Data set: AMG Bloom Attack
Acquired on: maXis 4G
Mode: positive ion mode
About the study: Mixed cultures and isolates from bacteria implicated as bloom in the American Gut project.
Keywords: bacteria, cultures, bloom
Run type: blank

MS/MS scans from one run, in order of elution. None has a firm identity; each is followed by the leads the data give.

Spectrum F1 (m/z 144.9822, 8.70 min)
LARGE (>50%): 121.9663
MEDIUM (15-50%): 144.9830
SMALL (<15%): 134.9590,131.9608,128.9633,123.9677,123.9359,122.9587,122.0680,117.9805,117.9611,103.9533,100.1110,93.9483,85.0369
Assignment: Reads as inorganic or metal-containing ion.

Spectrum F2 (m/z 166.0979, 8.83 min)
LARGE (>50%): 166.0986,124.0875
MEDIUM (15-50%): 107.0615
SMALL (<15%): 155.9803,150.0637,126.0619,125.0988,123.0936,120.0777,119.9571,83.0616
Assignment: Likely formula C8H11N3O ([M+H]+, ion C8H12N3O+). A better scan would help confirm this.
Annotated peaks: 83.0616 C4H7N2+ (loss of C4H5NO) | 107.0615 C6H7N2+ (loss of C2H5NO) | 124.0875 C6H10N3+ (loss of C2H2O) | 166.0986 C8H12N3O+ precursor

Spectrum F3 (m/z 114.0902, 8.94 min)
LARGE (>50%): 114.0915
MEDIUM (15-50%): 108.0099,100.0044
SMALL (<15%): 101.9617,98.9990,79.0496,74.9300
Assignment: Best ion formula, uncertain: C6H12NO+.

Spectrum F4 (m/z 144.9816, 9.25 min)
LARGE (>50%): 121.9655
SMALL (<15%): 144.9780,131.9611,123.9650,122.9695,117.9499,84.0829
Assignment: Reads as inorganic or metal-containing ion.

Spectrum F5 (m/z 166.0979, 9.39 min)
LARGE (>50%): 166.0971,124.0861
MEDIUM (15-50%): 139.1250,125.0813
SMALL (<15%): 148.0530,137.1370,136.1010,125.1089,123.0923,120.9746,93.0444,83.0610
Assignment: Likely formula C8H11N3O ([M+H]+, ion C8H12N3O+). A better scan would help confirm this.
Annotated peaks: 83.0610 C4H7N2+ (loss of C4H5NO) | 93.0444 C5H5N2+ (loss of C3H7NO) | 123.0923 C7H11N2+ (loss of HNCO) | 124.0861 C6H10N3+ (loss of C2H2O) | 166.0971 C8H12N3O+ precursor

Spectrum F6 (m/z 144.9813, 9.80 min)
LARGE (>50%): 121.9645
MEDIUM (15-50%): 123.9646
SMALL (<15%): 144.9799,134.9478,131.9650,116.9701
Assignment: Reads as inorganic or metal-containing ion.

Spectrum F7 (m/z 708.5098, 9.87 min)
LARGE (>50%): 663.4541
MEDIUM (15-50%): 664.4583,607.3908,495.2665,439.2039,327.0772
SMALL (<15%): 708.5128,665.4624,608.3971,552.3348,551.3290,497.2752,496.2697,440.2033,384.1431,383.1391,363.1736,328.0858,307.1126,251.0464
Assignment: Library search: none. Tentative formulas, best first: C37H76NO7P2+ (score 0.16, explains 100%). Precursor loses C2H7N to 663.4541.

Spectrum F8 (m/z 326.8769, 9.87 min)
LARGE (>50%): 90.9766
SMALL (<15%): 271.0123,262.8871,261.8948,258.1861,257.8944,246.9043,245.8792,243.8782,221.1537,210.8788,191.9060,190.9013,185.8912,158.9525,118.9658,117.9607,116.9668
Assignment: Reads as salt cluster ion (C2H6O6Cl2Na4K+). A better scan would help confirm this.

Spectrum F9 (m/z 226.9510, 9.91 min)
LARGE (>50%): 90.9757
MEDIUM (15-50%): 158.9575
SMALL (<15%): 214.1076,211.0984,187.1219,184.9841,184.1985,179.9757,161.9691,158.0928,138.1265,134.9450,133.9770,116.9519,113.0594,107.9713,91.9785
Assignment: Reads as salt cluster ion (C3H3O6Na4+). A better scan would help confirm this.

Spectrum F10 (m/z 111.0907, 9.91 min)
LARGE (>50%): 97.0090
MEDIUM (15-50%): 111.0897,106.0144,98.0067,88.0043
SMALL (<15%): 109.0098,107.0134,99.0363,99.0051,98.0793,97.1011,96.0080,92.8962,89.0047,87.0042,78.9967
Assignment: Best ion formula, uncertain: C6H11N2+. A better scan would help confirm this. Much of the strong signal is not assigned to this ion.

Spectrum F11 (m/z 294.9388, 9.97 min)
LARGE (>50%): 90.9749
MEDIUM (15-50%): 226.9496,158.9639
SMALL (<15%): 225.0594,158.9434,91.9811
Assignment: Reads as inorganic or metal-containing ion.

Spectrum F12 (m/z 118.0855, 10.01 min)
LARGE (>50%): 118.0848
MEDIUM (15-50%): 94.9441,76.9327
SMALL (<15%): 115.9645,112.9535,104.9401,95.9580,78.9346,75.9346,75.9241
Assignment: The ion is C5H12NO2+. A better scan would help confirm this.

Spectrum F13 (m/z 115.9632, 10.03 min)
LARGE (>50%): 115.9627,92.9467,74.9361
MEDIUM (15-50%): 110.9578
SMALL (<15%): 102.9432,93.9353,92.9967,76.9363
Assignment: Reads as inorganic or metal-containing ion.

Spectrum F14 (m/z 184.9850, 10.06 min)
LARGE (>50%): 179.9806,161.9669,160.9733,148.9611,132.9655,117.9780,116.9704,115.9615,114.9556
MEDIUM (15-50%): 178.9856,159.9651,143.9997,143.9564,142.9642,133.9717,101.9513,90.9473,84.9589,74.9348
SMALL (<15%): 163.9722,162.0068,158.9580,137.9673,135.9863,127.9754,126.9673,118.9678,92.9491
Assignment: Reads as inorganic or metal-containing ion.

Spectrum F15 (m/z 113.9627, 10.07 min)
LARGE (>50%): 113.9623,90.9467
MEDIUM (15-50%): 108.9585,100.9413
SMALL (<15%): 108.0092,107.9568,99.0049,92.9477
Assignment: Reads as inorganic or metal-containing ion. A better scan would help confirm this.

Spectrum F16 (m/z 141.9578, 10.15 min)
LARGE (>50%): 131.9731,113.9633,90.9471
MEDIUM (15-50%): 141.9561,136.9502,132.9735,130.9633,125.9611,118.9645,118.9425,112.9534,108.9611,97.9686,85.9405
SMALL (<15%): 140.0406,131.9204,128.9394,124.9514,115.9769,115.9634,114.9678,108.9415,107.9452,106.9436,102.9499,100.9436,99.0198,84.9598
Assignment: Reads as inorganic or metal-containing ion.

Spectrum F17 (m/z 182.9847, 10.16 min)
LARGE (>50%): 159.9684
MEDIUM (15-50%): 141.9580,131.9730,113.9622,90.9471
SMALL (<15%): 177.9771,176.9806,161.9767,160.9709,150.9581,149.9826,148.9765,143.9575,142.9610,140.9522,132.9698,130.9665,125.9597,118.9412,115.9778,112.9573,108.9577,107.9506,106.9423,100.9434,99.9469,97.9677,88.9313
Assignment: Reads as inorganic or metal-containing ion.

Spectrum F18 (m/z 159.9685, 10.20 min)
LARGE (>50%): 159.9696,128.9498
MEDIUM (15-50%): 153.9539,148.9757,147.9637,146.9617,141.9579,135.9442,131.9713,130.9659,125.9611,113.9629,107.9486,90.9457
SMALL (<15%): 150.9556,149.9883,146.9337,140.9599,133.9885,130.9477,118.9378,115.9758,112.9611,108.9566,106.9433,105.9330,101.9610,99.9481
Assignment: Reads as inorganic or metal-containing ion.

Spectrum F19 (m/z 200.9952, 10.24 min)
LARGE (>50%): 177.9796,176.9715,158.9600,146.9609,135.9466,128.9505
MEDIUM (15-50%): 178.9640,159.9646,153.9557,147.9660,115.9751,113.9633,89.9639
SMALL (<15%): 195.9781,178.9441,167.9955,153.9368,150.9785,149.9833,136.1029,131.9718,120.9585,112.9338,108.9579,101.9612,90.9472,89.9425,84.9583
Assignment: Reads as inorganic or metal-containing ion.
